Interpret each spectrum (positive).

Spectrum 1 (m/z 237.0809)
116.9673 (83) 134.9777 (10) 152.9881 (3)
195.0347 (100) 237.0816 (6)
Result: Reads as calcium adduct ion (CaC8H21O3S+). Confidence 0.93. Elutes at 32.0 min.

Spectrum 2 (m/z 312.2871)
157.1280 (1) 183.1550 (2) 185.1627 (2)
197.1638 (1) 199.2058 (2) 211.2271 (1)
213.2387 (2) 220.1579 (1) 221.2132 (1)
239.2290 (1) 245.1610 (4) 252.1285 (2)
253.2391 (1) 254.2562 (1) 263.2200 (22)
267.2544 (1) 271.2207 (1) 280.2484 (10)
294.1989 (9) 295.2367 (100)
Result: Tentative composition C19H38NO2+. Some main peaks are unassigned, so the spectrum may be mixed. Elutes at 32.5 min.

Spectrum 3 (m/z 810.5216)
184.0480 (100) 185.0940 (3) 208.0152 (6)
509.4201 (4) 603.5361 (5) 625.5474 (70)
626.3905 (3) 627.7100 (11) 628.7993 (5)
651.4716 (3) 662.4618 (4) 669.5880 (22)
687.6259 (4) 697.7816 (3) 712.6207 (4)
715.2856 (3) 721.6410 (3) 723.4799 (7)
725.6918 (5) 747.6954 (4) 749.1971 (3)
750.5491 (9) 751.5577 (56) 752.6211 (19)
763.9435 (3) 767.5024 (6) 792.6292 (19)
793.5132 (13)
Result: Ion formula C44H77NO10P+; adduct and structure open. A better scan would help confirm this. Elutes at 33.2 min.

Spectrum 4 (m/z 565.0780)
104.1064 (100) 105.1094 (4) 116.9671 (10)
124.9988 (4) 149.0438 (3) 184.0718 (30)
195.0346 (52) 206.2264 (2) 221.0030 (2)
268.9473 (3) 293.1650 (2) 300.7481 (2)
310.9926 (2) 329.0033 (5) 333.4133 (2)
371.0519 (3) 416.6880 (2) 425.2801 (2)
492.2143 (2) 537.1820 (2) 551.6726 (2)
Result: By mass alone: 104.1064 C5H14NO+. Often a marker: 104.1064 (choline); isomers are possible. Ranked ion formulas (unconfirmed): C16H27N2O16P2+ 0.23. Elutes at 33.3 min.

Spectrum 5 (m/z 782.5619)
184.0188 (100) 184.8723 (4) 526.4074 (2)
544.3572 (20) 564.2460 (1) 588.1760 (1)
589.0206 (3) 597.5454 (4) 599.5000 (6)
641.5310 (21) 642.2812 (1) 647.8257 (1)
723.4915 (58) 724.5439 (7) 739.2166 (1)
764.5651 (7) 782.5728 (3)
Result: Tentative composition C44H81NO8P+. A better scan would help confirm this. Some main peaks are unassigned, so the spectrum may be mixed. Elutes at 32.2 min.

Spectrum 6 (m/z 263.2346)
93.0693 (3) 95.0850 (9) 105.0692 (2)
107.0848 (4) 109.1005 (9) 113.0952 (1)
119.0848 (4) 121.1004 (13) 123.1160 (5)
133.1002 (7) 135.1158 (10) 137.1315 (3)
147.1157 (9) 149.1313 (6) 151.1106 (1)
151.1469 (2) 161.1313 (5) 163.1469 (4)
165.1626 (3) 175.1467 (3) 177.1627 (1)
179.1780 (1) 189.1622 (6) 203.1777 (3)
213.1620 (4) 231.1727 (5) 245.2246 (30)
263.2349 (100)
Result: Likely the lipid FA 18:2 (C18H32O2, [M+H-H2O]+). Confidence 0.72. Elutes at 32.7 min.
Peak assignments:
- 93.0693 = C7H9+ (loss of C11H22O)
- 95.0850 = C7H11+ (loss of C11H20O)
- 105.0692 = C8H9+ (loss of C10H22O)
- 107.0848 = C8H11+ (loss of C10H20O)
- 109.1005 = C8H13+ (loss of C10H18O)
- 113.0952 = C7H13O+ (loss of C11H18)
- 119.0848 = C9H11+ (loss of C9H20O)
- 121.1004 = C9H13+ (loss of C9H18O)
- 123.1160 = C9H15+ (loss of C9H16O)
- 133.1002 = C10H13+ (loss of C8H18O)
- 135.1158 = C10H15+ (loss of C8H16O)
- 137.1315 = C10H17+ (loss of C8H14O)
- 147.1157 = C11H15+ (loss of C7H16O)
- 149.1313 = C11H17+ (loss of C7H14O)
- 151.1106 = C10H15O+ (loss of C8H16)
- 151.1469 = C11H19+ (loss of C7H12O)
- 161.1313 = C12H17+ (loss of C6H14O)
- 163.1469 = C12H19+ (loss of C6H12O)
- 165.1626 = C12H21+ (loss of C6H10O)
- 175.1467 = C13H19+ (loss of C5H12O)
- 177.1627 = C13H21+ (loss of C5H10O)
- 179.1780 = C13H23+ (loss of C5H8O)
- 189.1622 = C14H21+ (loss of C4H10O)
- 203.1777 = C15H23+ (loss of C3H8O)
- 245.2246 = C18H29+ (loss of H2O)
- 263.2349 = precursor

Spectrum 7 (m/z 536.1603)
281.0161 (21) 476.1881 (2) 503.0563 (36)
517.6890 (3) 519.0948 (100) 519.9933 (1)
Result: Reads as siloxane background ion. A better scan would help confirm this. Confidence 0.93. Elutes at 31.8 min.

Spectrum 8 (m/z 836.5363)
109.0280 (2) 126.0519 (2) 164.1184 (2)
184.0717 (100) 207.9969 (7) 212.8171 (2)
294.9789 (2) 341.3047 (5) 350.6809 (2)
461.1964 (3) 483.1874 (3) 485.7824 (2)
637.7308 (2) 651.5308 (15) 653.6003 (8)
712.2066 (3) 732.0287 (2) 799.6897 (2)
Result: Likely formula C46H78NO10P ([M+H]+, ion C46H79NO10P+). Likely class: Glycerophospholipids. Confidence 0.84. Elutes at 32.5 min.
Peak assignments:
- 184.0717 = C5H15NO4P+
- 651.5308 = C43H71O4+ (loss of C3H8NO6P)

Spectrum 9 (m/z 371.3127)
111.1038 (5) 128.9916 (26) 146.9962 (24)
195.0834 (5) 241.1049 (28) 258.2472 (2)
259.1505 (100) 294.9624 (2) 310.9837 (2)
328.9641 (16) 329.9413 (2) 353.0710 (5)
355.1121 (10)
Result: Ion formula C22H43O4+; adduct and structure open. A better scan would help confirm this. Some main peaks are unassigned, so the spectrum may be mixed. Elutes at 32.4 min.

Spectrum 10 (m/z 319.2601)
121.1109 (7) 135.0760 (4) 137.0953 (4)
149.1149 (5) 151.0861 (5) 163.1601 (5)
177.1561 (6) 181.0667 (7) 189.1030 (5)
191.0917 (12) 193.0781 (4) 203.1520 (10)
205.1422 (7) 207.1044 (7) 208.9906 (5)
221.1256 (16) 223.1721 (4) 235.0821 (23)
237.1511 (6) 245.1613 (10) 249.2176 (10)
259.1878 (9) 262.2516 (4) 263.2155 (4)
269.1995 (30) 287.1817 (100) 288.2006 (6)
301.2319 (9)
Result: Ion formula C21H35O2+; adduct and structure open. A better scan would help confirm this. Some main peaks are unassigned, so the spectrum may be mixed. Elutes at 32.2 min.

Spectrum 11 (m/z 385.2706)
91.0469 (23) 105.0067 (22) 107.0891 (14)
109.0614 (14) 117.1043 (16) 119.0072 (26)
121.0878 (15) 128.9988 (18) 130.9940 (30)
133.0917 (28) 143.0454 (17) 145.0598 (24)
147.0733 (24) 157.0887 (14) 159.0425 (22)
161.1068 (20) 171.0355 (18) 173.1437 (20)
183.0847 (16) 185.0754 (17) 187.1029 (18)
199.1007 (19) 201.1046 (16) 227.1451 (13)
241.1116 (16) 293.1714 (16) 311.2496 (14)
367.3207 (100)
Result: Ion formula C25H37O3+; adduct and structure open. A better scan would help confirm this. Some main peaks are unassigned, so the spectrum may be mixed. Elutes at 32.9 min.

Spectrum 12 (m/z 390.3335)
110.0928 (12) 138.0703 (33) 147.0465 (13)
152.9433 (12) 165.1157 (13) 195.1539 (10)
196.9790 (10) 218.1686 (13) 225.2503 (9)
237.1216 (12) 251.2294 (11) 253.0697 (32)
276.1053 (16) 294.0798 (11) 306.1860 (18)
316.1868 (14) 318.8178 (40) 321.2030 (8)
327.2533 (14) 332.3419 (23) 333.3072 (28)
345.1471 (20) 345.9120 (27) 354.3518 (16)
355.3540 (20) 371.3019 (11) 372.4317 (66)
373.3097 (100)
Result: Tentative composition C25H44NO2+. A better scan would help confirm this. Some main peaks are unassigned, so the spectrum may be mixed. Elutes at 32.6 min.

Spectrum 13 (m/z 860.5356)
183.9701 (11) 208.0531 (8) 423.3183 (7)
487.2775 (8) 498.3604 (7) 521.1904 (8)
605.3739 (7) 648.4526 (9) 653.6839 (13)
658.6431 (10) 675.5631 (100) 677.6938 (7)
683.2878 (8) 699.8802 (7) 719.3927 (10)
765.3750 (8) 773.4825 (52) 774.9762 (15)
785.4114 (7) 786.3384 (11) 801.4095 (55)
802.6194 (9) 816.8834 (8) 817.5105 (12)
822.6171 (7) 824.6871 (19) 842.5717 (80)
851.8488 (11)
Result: Tentative composition C48H79NO10P+. This ion alone may not settle the call. Some main peaks are unassigned, so the spectrum may be mixed. Elutes at 33.2 min.

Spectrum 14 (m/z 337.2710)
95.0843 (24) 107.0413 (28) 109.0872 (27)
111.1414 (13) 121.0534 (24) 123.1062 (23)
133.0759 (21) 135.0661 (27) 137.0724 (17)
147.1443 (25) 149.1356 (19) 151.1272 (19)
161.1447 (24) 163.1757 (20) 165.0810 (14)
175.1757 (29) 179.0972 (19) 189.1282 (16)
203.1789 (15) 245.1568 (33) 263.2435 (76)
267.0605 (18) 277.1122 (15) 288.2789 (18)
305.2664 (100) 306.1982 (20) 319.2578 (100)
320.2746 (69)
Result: Tentative composition C21H37O3+. Some main peaks are unassigned, so the spectrum may be mixed. Elutes at 32.5 min.

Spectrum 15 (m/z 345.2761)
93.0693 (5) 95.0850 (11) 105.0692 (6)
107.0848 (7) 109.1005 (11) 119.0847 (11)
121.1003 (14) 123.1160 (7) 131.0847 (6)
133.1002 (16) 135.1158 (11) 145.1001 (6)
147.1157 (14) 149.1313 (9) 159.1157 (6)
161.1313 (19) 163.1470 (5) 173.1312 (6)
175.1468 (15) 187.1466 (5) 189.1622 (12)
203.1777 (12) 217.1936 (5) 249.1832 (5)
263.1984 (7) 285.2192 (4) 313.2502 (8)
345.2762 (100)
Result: Likely the lipid FA 22:5 methyl ester (C23H36O2, [M+H]+). Confidence 0.80. Elutes at 32.5 min.
Peak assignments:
- 93.0693 = C7H9+
- 95.0850 = C7H11+
- 105.0692 = C8H9+
- 107.0848 = C8H11+
- 109.1005 = C8H13+
- 119.0847 = C9H11+
- 121.1003 = C9H13+
- 123.1160 = C9H15+
- 131.0847 = C10H11+
- 133.1002 = C10H13+
- 135.1158 = C10H15+
- 145.1001 = C11H13+
- 147.1157 = C11H15+ (loss of C12H22O2)
- 149.1313 = C11H17+ (loss of C12H20O2)
- 159.1157 = C12H15+ (loss of C11H22O2)
- 161.1313 = C12H17+ (loss of C11H20O2)
- 163.1470 = C12H19+ (loss of C11H18O2)
- 173.1312 = C13H17+ (loss of C10H20O2)
- 175.1468 = C13H19+ (loss of C10H18O2)
- 187.1466 = C14H19+ (loss of C9H18O2)
- 189.1622 = C14H21+ (loss of C9H16O2)
- 203.1777 = C15H23+ (loss of C8H14O2)
- 217.1936 = C16H25+ (loss of C7H12O2)
- 249.1832 = C16H25O2+ (loss of C7H12)
- 263.1984 = C17H27O2+ (loss of C6H10)
- 285.2192 = C20H29O+ (loss of C3H8O)
- 313.2502 = C22H33O+ (loss of CH4O)
- 345.2762 = precursor

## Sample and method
Sample origin: Mus musculus
Material: lung
Strain: C57BL/6J
Method: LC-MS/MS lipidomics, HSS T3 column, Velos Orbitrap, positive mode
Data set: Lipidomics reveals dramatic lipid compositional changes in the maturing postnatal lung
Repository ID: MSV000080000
